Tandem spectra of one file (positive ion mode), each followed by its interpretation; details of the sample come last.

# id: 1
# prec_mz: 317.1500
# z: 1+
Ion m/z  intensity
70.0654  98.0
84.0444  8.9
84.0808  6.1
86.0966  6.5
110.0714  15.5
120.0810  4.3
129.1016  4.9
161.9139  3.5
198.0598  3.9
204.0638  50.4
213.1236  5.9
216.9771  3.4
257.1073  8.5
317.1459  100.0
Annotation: Low-mass fragments fit 110.0714 C5H8N3+, 86.0966 C5H12N+, 84.0808 C5H10N+, 84.0444 C4H6NO+, 70.0654 C4H8N+. Commonly read as 110.0714 (histidine immonium), 70.0654 (proline immonium), though other structures fit. RT 1.2 min.

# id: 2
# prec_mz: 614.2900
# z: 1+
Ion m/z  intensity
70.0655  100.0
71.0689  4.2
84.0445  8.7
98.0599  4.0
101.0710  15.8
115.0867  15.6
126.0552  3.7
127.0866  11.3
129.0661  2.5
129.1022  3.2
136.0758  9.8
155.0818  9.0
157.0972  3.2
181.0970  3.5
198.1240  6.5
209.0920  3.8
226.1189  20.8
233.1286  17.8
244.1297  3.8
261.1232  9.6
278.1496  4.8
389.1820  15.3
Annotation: Low-mass fragments fit 155.0818 C7H11N2O2+, 136.0758 C8H10NO+, 127.0866 C6H11N2O+, 115.0867 C5H11N2O+, 101.0710 C4H9N2O+, 84.0445 C4H6NO+, 70.0655 C4H8N+. Commonly read as 70.0655 (proline immonium), though other structures fit. RT 1.9 min.

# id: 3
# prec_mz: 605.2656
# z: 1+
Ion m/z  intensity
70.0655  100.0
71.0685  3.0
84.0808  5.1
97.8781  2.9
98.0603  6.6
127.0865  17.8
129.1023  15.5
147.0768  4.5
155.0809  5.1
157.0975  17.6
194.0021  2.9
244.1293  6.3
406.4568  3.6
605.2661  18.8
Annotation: Low-mass fragments fit 157.0975 C7H13N2O2+, 129.1023 C6H13N2O+, 127.0865 C6H11N2O+, 98.0603 C5H8NO+, 84.0808 C5H10N+, 70.0655 C4H8N+. Commonly read as 70.0655 (proline immonium), though other structures fit. Ranked ion formulas (unconfirmed): C25H41N4O13+ (score 0.08, explains 83%). RT 1.2 min.

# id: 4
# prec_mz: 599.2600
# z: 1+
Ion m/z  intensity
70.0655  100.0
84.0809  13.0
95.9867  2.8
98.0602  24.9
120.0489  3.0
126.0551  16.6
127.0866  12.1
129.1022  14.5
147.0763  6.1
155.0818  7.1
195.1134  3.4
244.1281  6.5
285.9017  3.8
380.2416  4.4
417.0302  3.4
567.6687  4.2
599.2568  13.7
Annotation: Low-mass fragments fit 155.0818 C7H11N2O2+, 147.0763 C5H11N2O3+, 129.1022 C6H13N2O+, 127.0866 C6H11N2O+, 126.0551 C6H8NO2+, 98.0602 C5H8NO+, 84.0809 C5H10N+, 70.0655 C4H8N+. Commonly read as 70.0655 (proline immonium), though other structures fit. Ranked ion formulas (unconfirmed): C31H39N2O10+ (score 0.18, explains 77%). RT 1.3 min.

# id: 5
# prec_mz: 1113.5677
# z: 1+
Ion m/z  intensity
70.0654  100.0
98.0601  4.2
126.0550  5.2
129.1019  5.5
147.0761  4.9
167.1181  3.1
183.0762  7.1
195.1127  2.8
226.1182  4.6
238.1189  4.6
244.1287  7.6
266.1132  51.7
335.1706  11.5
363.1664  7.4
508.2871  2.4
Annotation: Low-mass fragments fit 126.0550 C6H8NO2+, 70.0654 C4H8N+. Commonly read as 70.0654 (proline immonium), though other structures fit. RT 2.0 min.

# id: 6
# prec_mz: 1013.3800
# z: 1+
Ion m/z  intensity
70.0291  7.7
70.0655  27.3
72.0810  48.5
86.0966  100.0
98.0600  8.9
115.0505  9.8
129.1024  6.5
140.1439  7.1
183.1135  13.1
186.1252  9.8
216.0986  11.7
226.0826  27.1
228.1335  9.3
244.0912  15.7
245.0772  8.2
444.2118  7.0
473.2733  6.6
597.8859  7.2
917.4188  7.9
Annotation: Low-mass fragments fit 140.1439 C9H18N+, 129.1024 C6H13N2O+, 115.0505 C4H7N2O2+, 98.0600 C5H8NO+, 86.0966 C5H12N+, 72.0810 C4H10N+, 70.0655 C4H8N+, 70.0291 C3H4NO+. Commonly read as 86.0966 (leucine or isoleucine immonium), 70.0655 (proline immonium), though other structures fit. RT 1.9 min.

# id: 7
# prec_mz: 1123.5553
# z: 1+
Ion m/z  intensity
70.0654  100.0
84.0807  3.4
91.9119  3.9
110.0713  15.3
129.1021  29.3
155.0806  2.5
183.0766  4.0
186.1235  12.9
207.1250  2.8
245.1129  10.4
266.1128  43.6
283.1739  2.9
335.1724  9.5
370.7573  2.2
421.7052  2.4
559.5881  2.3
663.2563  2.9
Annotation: Low-mass fragments fit 129.1021 C6H13N2O+, 110.0713 C5H8N3+, 70.0654 C4H8N+. Commonly read as 110.0713 (histidine immonium), 70.0654 (proline immonium), though other structures fit. RT 2.0 min.

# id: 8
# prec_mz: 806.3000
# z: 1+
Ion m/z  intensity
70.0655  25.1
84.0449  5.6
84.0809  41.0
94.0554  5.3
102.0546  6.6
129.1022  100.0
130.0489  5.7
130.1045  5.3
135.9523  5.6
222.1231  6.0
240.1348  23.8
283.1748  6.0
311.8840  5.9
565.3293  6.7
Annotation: Low-mass fragments fit 129.1022 C6H13N2O+, 102.0546 C4H8NO2+, 84.0809 C5H10N+, 84.0449 C4H6NO+, 70.0655 C4H8N+. Commonly read as 84.0809 (lysine or pipecolate immonium), 70.0655 (proline immonium), though other structures fit. RT 1.4 min.

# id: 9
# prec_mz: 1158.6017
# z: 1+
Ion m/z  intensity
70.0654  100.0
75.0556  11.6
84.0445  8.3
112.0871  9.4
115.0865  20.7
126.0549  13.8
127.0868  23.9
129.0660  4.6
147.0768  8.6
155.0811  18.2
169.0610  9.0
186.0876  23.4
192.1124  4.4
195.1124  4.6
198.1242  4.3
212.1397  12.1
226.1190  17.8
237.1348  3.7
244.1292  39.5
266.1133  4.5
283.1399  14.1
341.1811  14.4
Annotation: Low-mass fragments fit 169.0610 C7H9N2O3+, 147.0768 C5H11N2O3+, 127.0868 C6H11N2O+, 126.0549 C6H8NO2+, 115.0865 C5H11N2O+, 112.0871 C5H10N3+, 84.0445 C4H6NO+, 75.0556 C2H7N2O+, 70.0654 C4H8N+. Commonly read as 70.0654 (proline immonium), though other structures fit. RT 2.1 min.

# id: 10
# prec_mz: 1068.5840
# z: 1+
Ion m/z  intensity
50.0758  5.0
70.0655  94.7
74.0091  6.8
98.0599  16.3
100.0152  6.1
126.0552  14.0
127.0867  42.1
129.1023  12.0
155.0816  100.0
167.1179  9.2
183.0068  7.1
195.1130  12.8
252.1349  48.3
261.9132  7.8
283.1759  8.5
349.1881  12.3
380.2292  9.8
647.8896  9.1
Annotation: Low-mass fragments fit 167.1179 C9H15N2O+, 155.0816 C7H11N2O2+, 129.1023 C6H13N2O+, 127.0867 C6H11N2O+, 126.0552 C6H8NO2+, 98.0599 C5H8NO+, 70.0655 C4H8N+. Commonly read as 70.0655 (proline immonium), though other structures fit. RT 1.8 min.

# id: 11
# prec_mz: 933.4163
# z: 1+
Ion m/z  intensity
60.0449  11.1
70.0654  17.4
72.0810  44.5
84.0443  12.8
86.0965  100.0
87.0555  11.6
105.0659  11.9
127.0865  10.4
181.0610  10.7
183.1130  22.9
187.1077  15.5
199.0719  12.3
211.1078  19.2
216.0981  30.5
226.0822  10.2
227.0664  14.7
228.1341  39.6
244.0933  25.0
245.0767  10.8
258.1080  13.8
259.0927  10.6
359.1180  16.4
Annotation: Low-mass fragments fit 127.0865 C6H11N2O+, 105.0659 C3H9N2O2+, 87.0555 C3H7N2O+, 86.0965 C5H12N+, 84.0443 C4H6NO+, 72.0810 C4H10N+, 70.0654 C4H8N+, 60.0449 C2H6NO+. Commonly read as 86.0965 (leucine or isoleucine immonium), 70.0654 (proline immonium), though other structures fit. RT 1.9 min.

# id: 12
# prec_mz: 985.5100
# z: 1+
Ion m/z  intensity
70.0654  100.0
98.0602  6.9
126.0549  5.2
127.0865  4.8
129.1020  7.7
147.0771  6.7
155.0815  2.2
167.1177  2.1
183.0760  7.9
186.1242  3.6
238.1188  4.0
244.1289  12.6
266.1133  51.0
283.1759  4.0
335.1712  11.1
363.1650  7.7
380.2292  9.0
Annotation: Low-mass fragments fit 129.1020 C6H13N2O+, 126.0549 C6H8NO2+, 98.0602 C5H8NO+, 70.0654 C4H8N+. Commonly read as 70.0654 (proline immonium), though other structures fit. RT 2.0 min.

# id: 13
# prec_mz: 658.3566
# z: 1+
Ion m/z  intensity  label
63.8949  4.1
70.0655  100.0  C4H8N+
98.0600  26.1  C5H8NO+
116.0705  7.3  C5H10NO2+
126.0549  41.5  C6H8NO2+
127.0865  47.6  C6H11N2O+
155.0816  66.5  C7H11N2O2+
167.1180  11.0  C9H15N2O+
195.1134  41.4  C10H15N2O2+
213.1233  68.2  C10H17N2O3+
252.1335  11.0  C12H18N3O3+
256.1633  5.3
310.1754  57.6  C15H24N3O4+
349.1881  34.3
407.2297  24.5  C20H31N4O5+
504.2813  21.1  C25H38N5O6+
564.7042  7.8
Annotation: C32H48N7O8+; most likely C32H47N7O8 as [M+H]+. No structure assigned. Class: Polypeptides. RT 1.6 min.
Structure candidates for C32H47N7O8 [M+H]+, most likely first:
- NCC(=O)N1CCCC1C(=O)N1CCCC1C(=O)N1CCCC1C(=O)N1CCCC1C(=O)N1CCCC1C(=O)N1CCCC1C(=O)O (in silico) (0.20)
- none of these (0.80)

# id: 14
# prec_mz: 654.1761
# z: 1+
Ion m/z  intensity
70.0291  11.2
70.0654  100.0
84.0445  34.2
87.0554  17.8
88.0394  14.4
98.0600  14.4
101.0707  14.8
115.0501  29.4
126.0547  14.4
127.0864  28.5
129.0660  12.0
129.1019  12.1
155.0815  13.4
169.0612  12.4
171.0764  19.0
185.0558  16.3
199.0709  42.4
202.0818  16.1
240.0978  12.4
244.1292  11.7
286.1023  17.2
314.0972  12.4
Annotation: Low-mass fragments fit 171.0764 C7H11N2O3+, 169.0612 C7H9N2O3+, 155.0815 C7H11N2O2+, 129.0660 C5H9N2O2+, 127.0864 C6H11N2O+, 126.0547 C6H8NO2+, 115.0501 C4H7N2O2+, 101.0707 C4H9N2O+, 98.0600 C5H8NO+, 88.0394 C3H6NO2+, 87.0554 C3H7N2O+, 84.0445 C4H6NO+, 70.0654 C4H8N+, 70.0291 C3H4NO+. Commonly read as 84.0445 (glutamate or glutamine fragment), 70.0654 (proline immonium), though other structures fit. Ranked ion formulas (unconfirmed): C27H32N3O16+ (score 0.16, explains 100%). RT 2.0 min.

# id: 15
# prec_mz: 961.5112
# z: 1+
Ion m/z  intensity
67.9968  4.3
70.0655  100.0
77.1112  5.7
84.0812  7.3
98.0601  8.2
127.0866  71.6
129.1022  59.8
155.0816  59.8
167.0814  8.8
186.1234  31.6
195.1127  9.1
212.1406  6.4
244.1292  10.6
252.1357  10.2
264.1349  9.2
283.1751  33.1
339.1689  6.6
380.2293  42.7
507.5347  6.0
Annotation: Low-mass fragments fit 167.0814 C8H11N2O2+, 155.0816 C7H11N2O2+, 129.1022 C6H13N2O+, 127.0866 C6H11N2O+, 98.0601 C5H8NO+, 84.0812 C5H10N+, 70.0655 C4H8N+. Commonly read as 70.0655 (proline immonium), though other structures fit. RT 1.5 min.

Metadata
Source: Homo sapiens
Acquired on: Q Exactive
Preparation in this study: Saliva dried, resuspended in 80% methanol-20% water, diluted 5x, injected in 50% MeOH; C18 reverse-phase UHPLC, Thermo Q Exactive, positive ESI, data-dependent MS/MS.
Material: saliva
Extract: 80% methanol
Time: 19:00 h
Title: SEED - Saliva Dataset
